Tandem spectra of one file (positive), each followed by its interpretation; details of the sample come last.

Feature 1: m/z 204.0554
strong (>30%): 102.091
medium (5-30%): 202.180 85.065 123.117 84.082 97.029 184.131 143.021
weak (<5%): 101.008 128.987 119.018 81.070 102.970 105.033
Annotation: Low-mass fragments fit 84.082 C5H10N+. No confident formula. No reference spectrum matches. It comes off at 0.2 min.

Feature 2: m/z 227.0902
strong (>30%): 167.070 [C9H11O3+ (loss of C2H4O2)] 105.034 [C7H5O+] 149.059 [C9H9O2+ (loss of C2H6O3)] 142.086
medium (5-30%): 123.044 [C7H7O2+] 124.049 121.067 [C8H9O+] 137.059 [C8H9O2+ (loss of C3H6O3)] 91.054 [C7H7+] 151.036 106.037 131.050 [C9H7O+ (loss of C2H8O4)] 95.049 [C6H7O+] 111.042
Annotation: Tentative composition C11H15O5+. It comes off at 0.4 min.

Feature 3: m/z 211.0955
strong (>30%): 105.033 [C7H5O+] 149.059 [C9H9O2+ (loss of C2H6O2)]
medium (5-30%): 106.036 150.062
weak (<5%): 123.044 95.050 77.038 192.139 84.959 78.043 131.929 166.085
Annotation: Tentatively 2-(2-Hydroxyethoxy)ethyl benzoate, O=C(OCCOCCO)c1ccccc1 or a related isomer (C11H14O4, [M+H]+). Class: Benzene and substituted derivatives. It comes off at 0.6 min.
Chance of each structure for C11H14O4 [M+H]+: 2-(2-Hydroxyethoxy)ethyl benzoate, O=C(OCCOCCO)c1ccccc1 0.43 | something else 0.57

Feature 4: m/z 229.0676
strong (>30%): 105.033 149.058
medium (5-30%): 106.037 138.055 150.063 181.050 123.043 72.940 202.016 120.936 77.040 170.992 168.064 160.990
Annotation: No confident formula. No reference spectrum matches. It comes off at 0.6 min.

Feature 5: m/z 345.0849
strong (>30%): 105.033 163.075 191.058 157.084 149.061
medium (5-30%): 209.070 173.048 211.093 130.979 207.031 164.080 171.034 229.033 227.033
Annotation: Candidate ion formulas, none certain: C13H18N2O7P+ 0.43; C11H19N2NaO7P+ 0.09. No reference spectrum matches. It comes off at 0.8 min.

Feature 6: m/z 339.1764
strong (>30%): 181.083 [C8H14NaO3+]
medium (5-30%): 183.099 [C8H16NaO3+] 337.103 105.034 [C7H5O+] 182.087
weak (<5%): 163.077 179.067
Annotation: Tentative composition C16H28NaO6+. It comes off at 1.3 min.

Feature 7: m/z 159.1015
strong (>30%): 97.065 [C6H9O+ (loss of C2H6O2)]
medium (5-30%): 81.071 [C6H9+ (loss of C2H6O3)] 95.086 [C7H11+ (loss of CH2O2 + H2O)] 98.069 79.054 [C6H7+ (loss of C2H8O3)] 137.023 123.081 [C8H11O+ (loss of 2 H2O)] 65.040 [C5H5+ (loss of C3H10O3)]
weak (<5%): 91.055 [C7H7+ (loss of CH8O3)] 98.978 99.041
Annotation: C8H15O3+; most likely C8H14O3 as [M+H]+. No structure assigned. It comes off at 1.4 min.

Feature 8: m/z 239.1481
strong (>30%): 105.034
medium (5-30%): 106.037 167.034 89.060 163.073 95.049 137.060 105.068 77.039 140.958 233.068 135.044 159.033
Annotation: Low-mass fragments fit 89.060 C4H9O2+. Candidate ion formulas, none certain: C10H23O6+ 0.15. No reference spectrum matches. It comes off at 1.4 min.

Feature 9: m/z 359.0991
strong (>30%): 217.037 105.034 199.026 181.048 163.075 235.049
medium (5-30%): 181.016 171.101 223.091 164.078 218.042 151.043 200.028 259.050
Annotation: Candidate ion formulas, none certain: C14H20N2O7P+ 0.10. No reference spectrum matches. It comes off at 2.3 min.

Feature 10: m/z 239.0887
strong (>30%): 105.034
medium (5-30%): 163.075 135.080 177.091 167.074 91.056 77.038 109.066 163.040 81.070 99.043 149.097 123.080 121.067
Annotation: Candidate ion formulas, none certain: C12H15O5+ 0.16. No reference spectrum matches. It comes off at 2.5 min.

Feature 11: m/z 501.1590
strong (>30%): 501.159 [C20H30NaO13+ (precursor)]
medium (5-30%): 283.151 [C13H24NaO5+] 267.120 [C12H20NaO5+] 261.067 317.088 243.053 [C10H11O7+] 281.134 [C13H22NaO5+]
weak (<5%): 185.081 271.112 277.094 [C11H17O8+] 313.166 241.146 [C13H21O4+] 471.113 [C18H24NaO13+ (loss of C2H6)] 251.126
Annotation: Tentative composition C20H30NaO13+. The call may need more than this one scan. It comes off at 2.6 min.

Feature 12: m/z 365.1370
strong (>30%): 167.070
medium (5-30%): 168.074 347.169 185.081 227.071 123.042 [C5H8NaO2+]
weak (<5%): 153.056 [C8H9O3+] 124.050 291.040 197.018 170.995 153.094 363.165 151.037
Annotation: [M+Na]+ of C20H22O5; best candidate, uncertain: Di(propylene glycol) dibenzoate, CC(COCC(C)OC(=O)c1ccccc1)OC(=O)c1ccccc1. Another ion of the same compound would help confirm this. It comes off at 2.7 min.

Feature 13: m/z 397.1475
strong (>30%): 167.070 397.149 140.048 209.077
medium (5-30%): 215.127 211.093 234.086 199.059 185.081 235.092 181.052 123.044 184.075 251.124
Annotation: No confident formula. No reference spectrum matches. It comes off at 2.7 min.

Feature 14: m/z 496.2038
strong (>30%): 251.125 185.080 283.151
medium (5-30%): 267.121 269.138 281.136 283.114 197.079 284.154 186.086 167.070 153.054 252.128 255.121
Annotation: C20H34NO13+; most likely C20H30O13 as [M+NH4]+. No structure assigned. It comes off at 2.7 min.

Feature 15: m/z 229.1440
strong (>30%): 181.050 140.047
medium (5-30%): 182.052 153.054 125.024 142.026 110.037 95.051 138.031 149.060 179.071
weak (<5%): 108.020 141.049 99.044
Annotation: Tentative composition C12H21O4+. A better scan would help confirm this. Some main peaks are unassigned, so the spectrum may be mixed. It comes off at 2.8 min.

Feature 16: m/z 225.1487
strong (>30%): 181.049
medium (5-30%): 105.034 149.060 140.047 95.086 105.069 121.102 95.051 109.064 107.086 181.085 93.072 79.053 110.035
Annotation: Tentative composition C13H21O3+. Some main peaks are unassigned, so the spectrum may be mixed. It comes off at 2.8 min.

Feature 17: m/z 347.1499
strong (>30%): 211.076 [C14H11O2+]
medium (5-30%): 225.092 [C15H13O2+] 212.080 183.080 [C13H11O+] 251.107 [C17H15O2+ (loss of C2H8O4)] 257.098 [C19H13O+ (loss of H10O5)] 253.086 [C16H13O3+ (loss of C3H10O3)] 275.108 [C19H15O2+ (loss of H8O4)] 233.095 [C17H13O+] 209.096 [C15H13O+]
weak (<5%): 249.092 [C17H13O2+ (loss of C2H10O4)] 165.071 [C13H9+] 155.087 [C12H11+] 235.076 [C16H11O2+]
Annotation: Tentatively Oc1ccc2cc1-c1cc(ccc1O)CC(O)C(O)CC(O)C(O)C2 or a related isomer (C19H22O6, [M+H]+). It comes off at 2.9 min.
Chance of each structure for C19H22O6 [M+H]+: Oc1ccc2cc1-c1cc(ccc1O)CC(O)C(O)CC(O)C(O)C2 0.35 | Oc1ccc2cc1-c1cc(ccc1O)CC(O)C(O)C(O)CC(O)C2 0.11 | something else 0.54

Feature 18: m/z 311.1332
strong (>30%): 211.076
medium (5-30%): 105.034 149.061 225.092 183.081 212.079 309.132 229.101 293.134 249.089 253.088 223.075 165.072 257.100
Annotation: Tentative composition C11H20N4NaO5+. The call may need more than this one scan. Some main peaks are unassigned, so the spectrum may be mixed. It comes off at 2.9 min.

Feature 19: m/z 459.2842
strong (>30%): 133.086 [C6H13O3+ (*CCOCCOCCO)] 89.061 [C4H9O2+ (*CCOCCO)]
medium (5-30%): 177.114 [C8H17O4+ (*CCOCCOCCOCCO)] 233.080 [C13H13O4+] 251.126 [C14H19O4+] 249.115 [C14H17O4+] 457.210 267.159 265.146 134.090 261.113 299.118 317.131 87.045 [C4H7O2+]
Annotation: Likely decaethylene glycol, OCCOCCOCCOCCOCCOCCOCCOCCOCCOCCO (C20H42O11, [M+H]+). It comes off at 3.2 min.
Chance of each structure for C20H42O11 [M+H]+: decaethylene glycol, OCCOCCOCCOCCOCCOCCOCCOCCOCCOCCO 0.79 | something else 0.21

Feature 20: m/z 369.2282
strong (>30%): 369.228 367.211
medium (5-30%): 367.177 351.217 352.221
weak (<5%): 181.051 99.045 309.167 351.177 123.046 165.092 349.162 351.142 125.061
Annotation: Tentative composition C18H34NaO6+. A better scan would help confirm this. It comes off at 3.2 min.

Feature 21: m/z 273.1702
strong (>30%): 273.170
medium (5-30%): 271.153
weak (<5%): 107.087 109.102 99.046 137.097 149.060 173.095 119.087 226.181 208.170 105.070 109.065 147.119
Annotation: Candidate ion formulas, none certain: C14H25O5+ 0.51; C15H21N4O+ 0.14. Top candidate: [M+H]+ of C14H24O5. Assuming C14H25O5+: fragment formulas: 173.095 C12H13O+, 149.060 C9H9O2+, 137.097 C9H13O+, 119.087 C9H11+, 109.102 C8H13+, 109.065 C7H9O+, 107.087 C8H11+, 105.070 C8H9+, 99.046 C5H7O2+. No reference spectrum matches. It comes off at 3.3 min.

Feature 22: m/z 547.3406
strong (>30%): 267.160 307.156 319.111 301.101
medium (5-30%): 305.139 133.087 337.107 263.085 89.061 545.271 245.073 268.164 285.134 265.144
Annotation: Low-mass fragments fit 89.061 C4H9O2+. Candidate ion formulas, none certain: C27H51N2O7S+ 0.15. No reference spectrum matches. It comes off at 3.4 min.

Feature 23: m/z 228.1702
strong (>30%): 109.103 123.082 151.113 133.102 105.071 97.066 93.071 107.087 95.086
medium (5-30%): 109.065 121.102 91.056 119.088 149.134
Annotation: Low-mass fragments fit 123.082 C8H11O+, 121.102 C9H13+, 109.103 C8H13+, 107.087 C8H11+, 95.086 C7H11+, 93.071 C7H9+. Candidate ion formulas, none certain: C11H22N3O2+ 0.31. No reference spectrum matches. It comes off at 3.4 min.

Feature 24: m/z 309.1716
strong (>30%): 309.172 [C17H25O5+ (precursor)] 307.155
medium (5-30%): 133.103 [C10H13+] 151.113 [C10H15O+] 161.097 [C11H13O+] 107.087 [C8H11+] 291.162 [C17H23O4+ (loss of H2O)] 149.100 109.104 105.072 [C8H9+] 125.097 [C8H13O+] 131.087 [C10H11+] 289.144 225.096
Annotation: Tentative composition C17H25O5+. It comes off at 3.4 min.

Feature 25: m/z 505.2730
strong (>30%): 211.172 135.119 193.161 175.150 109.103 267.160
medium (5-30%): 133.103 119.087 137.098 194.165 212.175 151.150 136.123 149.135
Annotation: Low-mass fragments fit 151.150 C11H19+, 135.119 C10H15+, 109.103 C8H13+. No confident formula. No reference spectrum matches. It comes off at 3.5 min.

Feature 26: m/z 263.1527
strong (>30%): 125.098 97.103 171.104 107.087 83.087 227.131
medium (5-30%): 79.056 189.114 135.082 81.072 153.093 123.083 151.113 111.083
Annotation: Losses from the precursor: 2 H2O to 227.131, C6H12O6 to 83.087. Low-mass fragments fit 107.087 C8H11+, 97.103 C7H13+, 83.087 C6H11+, 81.072 C6H9+, 79.056 C6H7+. Candidate ion formulas, none certain: C13H19N4O2+ 0.35. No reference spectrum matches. It comes off at 3.5 min.

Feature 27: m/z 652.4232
strong (>30%): 133.088 [C6H13O3+] 89.061 [C4H9O2+] 177.114 [C8H17O4+] 393.194
medium (5-30%): 337.111 635.396 [C32H59O12+ (loss of NH3)] 367.213 285.136 [C14H21O6+] 307.157 351.183 [C19H27O6+] 221.142 353.197 [C19H29O6+] 175.099 87.046 [C4H7O2+]
Annotation: Tentative composition C32H62NO12+. The call may need more than this one scan. It comes off at 3.5 min.
Chance of each structure for C32H58O12 [M+NH4]+: CC(C)(C)c1ccc(OCCOCCOCCOCCOCCOCCOCCOCCOCCOCCOCCO)cc1 (in silico) 0.14 | something else 0.86

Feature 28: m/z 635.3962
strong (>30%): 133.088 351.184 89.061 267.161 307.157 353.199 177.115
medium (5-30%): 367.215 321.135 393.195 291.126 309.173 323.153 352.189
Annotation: Low-mass fragments fit 89.061 C4H9O2+. No confident formula. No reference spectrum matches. It comes off at 3.5 min.

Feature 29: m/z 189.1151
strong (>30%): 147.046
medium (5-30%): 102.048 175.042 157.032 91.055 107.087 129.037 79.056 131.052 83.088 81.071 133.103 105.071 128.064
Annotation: Low-mass fragments fit 83.088 C6H11+, 81.071 C6H9+. No confident formula. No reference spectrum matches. It comes off at 3.6 min.

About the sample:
MS platform: maXis
Material: swab
Dose: low
Title: International Space Station Swab Testing - Maxis
